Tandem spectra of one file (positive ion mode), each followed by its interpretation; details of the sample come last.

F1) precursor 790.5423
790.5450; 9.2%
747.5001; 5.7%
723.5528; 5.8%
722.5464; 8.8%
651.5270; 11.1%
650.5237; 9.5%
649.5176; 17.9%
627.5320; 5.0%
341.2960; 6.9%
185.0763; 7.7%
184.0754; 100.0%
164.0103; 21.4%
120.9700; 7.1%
Ion formula probably C45H77NO8P+. Class: Glycerophospholipids. Elutes at 8.8 min.
Annotated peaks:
  164.0103: C4H7NO4P+
  184.0754: C12H10NO+
  627.5320: C41H71O4+
  649.5176: C43H69O4+
  747.5001: C43H72O8P+ loss of C2H5N
  790.5450: precursor

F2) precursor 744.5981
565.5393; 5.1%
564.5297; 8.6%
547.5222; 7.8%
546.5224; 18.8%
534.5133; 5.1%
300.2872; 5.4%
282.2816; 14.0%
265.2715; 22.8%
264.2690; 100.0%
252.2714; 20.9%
Likely formula C42H81NO9 ([M+H]+, ion C42H82NO9+). A better scan would help confirm this. Elutes at 8.9 min.
Annotated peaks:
  264.2690: C18H34N+
  300.2872: C18H38NO2+
  546.5224: C36H68NO2+
  547.5222: C40H67+

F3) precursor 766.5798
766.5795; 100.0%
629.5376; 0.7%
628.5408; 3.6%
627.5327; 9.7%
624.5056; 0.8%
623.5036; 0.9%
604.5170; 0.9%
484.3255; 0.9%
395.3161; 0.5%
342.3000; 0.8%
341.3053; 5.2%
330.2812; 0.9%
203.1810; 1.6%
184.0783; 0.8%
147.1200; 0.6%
Likely the lipid HexCer 36:1;O3 (C42H81NO9, [M+Na]+). This ion alone may not settle the call. Elutes at 8.9 min.
Annotated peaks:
  330.2812: C22H36NO+
  341.3053: C21H41O3+
  342.3000: C20H40NO3+
  604.5170: C34H70NO7+
  624.5056: C33H70NO9+
  766.5795: precursor

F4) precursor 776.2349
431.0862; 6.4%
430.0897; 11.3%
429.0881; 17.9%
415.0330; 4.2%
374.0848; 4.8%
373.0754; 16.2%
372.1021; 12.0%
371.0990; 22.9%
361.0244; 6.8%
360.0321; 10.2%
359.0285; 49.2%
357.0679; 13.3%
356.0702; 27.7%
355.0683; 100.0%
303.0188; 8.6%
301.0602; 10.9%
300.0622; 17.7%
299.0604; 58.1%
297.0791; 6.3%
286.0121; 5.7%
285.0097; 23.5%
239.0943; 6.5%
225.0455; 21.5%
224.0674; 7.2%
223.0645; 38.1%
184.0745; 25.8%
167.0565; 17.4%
Likely siloxane background ion. Elutes at 8.9 min.

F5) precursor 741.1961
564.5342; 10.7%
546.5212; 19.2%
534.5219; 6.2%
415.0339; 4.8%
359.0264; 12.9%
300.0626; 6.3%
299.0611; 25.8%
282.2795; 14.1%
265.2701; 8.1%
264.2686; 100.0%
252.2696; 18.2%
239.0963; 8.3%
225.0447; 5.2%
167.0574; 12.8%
Likely siloxane background ion. A better scan would help confirm this. Elutes at 8.9 min.

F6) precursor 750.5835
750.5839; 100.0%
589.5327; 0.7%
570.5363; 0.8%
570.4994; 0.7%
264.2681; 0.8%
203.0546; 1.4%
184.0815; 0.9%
Ion formula probably C42H81NNaO8+. Elutes at 9.1 min.
Annotated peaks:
  184.0815: C5H14NO6+
  203.0546: C8H11O6+
  750.5839: precursor

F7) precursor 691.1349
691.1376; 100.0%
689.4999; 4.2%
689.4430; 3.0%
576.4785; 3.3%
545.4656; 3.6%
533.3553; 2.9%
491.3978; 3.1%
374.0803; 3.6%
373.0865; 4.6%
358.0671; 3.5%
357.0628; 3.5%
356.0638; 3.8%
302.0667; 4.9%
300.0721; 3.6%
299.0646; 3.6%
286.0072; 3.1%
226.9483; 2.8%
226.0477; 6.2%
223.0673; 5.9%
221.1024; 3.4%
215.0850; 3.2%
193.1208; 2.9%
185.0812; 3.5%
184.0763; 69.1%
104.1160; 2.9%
Likely inorganic or metal-containing ion. A better scan would help confirm this. Elutes at 9.1 min.

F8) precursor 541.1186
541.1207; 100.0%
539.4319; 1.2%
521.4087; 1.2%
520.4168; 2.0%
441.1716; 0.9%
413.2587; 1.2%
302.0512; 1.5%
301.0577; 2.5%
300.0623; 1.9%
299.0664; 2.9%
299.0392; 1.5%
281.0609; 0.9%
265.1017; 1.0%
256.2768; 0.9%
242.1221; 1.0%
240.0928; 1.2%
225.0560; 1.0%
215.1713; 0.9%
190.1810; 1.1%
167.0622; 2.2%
Likely siloxane background ion. A better scan would help confirm this. Elutes at 9.2 min.

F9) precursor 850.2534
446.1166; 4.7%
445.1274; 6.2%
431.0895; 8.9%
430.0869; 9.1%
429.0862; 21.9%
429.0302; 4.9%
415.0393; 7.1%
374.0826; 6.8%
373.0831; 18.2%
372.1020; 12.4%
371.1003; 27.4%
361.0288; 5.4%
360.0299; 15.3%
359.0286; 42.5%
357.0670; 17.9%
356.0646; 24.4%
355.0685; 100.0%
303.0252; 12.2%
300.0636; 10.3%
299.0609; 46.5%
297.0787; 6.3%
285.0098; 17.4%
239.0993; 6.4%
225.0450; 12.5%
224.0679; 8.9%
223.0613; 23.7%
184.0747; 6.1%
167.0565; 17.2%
Likely siloxane background ion. Elutes at 9.3 min.

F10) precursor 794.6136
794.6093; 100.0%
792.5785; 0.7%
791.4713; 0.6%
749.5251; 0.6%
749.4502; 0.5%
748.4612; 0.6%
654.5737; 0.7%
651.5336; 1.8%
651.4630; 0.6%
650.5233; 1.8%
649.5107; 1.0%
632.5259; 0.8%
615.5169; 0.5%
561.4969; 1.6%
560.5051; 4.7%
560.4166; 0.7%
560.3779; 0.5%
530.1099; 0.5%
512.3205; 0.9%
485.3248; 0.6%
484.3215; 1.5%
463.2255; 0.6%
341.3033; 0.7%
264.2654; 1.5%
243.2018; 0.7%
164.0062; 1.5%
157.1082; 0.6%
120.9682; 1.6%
Likely the lipid HexCer 38:1;O3 (C44H85NO9, [M+Na]+). This ion alone may not settle the call. Elutes at 9.4 min.
Annotated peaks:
  264.2654: C16H35NNa+
  341.3033: C21H41O3+
  484.3215: C24H47NNaO7+
  512.3205: C25H47NNaO8+
  615.5169: C36H71O7+
  632.5259: C37H71NNaO5+
  794.6093: precursor

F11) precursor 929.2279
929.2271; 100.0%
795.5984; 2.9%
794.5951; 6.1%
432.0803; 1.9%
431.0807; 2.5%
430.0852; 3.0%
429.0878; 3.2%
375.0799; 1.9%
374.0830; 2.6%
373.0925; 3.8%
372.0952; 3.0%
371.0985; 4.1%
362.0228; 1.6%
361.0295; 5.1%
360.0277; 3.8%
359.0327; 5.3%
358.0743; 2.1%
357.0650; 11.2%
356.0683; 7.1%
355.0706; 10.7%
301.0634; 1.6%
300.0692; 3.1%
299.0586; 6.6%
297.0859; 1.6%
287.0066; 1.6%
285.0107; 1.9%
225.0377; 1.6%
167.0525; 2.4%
Likely siloxane background ion. Elutes at 9.6 min.

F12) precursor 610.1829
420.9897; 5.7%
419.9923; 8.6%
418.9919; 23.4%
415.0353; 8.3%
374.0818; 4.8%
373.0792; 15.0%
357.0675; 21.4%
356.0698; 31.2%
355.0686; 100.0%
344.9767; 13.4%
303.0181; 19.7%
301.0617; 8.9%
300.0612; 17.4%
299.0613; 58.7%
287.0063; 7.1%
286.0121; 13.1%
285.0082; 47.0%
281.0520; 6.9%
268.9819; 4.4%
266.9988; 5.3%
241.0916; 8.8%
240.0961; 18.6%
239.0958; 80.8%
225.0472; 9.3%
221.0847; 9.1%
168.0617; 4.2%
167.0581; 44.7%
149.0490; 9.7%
Likely siloxane background ion. A better scan would help confirm this. Elutes at 9.7 min.

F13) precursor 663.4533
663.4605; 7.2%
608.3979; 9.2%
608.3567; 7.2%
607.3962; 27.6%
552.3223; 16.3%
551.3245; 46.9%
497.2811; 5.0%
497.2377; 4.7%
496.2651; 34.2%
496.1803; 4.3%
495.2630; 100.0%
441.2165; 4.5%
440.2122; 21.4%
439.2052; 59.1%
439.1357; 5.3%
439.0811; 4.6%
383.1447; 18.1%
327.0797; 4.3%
[M+H]+ of C42H63O4P, probably Tris(2,4-di-tert-butylphenyl)phosphate, CC(C)(C)c1ccc(OP(=O)(Oc2ccc(C(C)(C)C)cc2C(C)(C)C)Oc2ccc(C(C)(C)C)cc2C(C)(C)C)c(C(C)(C)C)c1. Class: Organic phosphoric acids and derivatives. Elutes at 9.8 min.
Possible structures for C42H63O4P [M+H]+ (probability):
  Tris(2,4-di-tert-butylphenyl)phosphate, CC(C)(C)c1ccc(OP(=O)(Oc2ccc(C(C)(C)C)cc2C(C)(C)C)Oc2ccc(C(C)(C)C)cc2C(C)(C)C)c(C(C)(C)C)c1: 82%
  something else: 18%
Annotated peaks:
  439.2052: C26H32O4P+
  495.2630: C30H40O4P+
  497.2811: C30H42O4P+
  551.3245: C34H48O4P+
  663.4605: precursor

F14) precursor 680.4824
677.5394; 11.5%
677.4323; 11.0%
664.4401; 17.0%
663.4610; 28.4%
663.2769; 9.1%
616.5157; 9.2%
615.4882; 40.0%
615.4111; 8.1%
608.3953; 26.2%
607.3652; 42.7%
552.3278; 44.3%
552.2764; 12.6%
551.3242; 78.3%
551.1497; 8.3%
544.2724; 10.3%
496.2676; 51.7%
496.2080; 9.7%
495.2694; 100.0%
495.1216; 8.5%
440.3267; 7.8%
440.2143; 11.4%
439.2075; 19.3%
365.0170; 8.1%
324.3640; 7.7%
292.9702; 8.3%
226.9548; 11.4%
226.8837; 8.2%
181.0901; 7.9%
Ion formula probably C42H67NO4P+. Class: Organic phosphoric acids and derivatives. A better scan would help confirm this. Elutes at 9.8 min.
Annotated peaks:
  324.3640: C22H46N+
  440.3267: C25H47NO3P+
  495.2694: C30H40O4P+
  551.3242: C34H48O4P+
  552.3278: C33H47NO4P+

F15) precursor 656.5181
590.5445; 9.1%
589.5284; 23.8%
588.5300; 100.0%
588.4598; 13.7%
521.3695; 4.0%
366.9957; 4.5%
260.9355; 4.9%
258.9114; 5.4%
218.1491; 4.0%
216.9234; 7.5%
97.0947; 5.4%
Likely inorganic or metal-containing ion. Elutes at 9.9 min.

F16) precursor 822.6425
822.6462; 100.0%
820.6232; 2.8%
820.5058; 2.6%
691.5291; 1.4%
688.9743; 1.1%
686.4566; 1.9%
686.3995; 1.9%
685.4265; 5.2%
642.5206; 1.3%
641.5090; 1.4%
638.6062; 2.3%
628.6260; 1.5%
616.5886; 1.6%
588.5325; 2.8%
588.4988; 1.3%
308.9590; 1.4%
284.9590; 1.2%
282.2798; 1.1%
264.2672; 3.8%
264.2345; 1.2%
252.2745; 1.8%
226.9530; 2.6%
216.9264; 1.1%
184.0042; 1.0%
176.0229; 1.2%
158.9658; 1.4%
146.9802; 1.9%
Ion formula probably C46H89NNaO9+. A better scan would help confirm this. Elutes at 9.9 min.

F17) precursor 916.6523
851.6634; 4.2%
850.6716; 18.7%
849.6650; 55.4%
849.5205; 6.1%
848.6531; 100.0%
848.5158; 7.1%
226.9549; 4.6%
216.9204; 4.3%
Ion formula probably C52H90N3O10+. This ion alone may not settle the call. Elutes at 10.0 min.

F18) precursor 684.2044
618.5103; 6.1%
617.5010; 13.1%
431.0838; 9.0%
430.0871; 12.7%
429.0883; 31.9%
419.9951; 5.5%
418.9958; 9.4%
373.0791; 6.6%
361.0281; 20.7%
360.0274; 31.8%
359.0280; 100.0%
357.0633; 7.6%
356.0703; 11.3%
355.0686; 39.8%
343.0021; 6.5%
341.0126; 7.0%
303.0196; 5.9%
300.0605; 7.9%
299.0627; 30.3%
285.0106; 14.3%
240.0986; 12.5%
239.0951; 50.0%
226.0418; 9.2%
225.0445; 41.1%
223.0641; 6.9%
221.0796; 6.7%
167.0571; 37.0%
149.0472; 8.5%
Likely siloxane background ion. Elutes at 10.2 min.

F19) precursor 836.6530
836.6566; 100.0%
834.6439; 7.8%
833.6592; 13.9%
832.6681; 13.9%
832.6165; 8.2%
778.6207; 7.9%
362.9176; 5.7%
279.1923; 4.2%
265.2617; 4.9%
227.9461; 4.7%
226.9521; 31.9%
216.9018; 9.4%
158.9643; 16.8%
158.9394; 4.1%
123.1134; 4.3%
Ion formula probably C47H91NNaO9+. This ion alone may not settle the call. Elutes at 10.3 min.

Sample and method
Source given for the study: animalia
Mass spectrometer: maXis
Preparation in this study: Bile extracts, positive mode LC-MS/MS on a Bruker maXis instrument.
Method: positive mode LC-MS/MS, maXis
Material: bile
Study: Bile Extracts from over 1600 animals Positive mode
Keywords: Bile Acids, Animals, Bile Salts
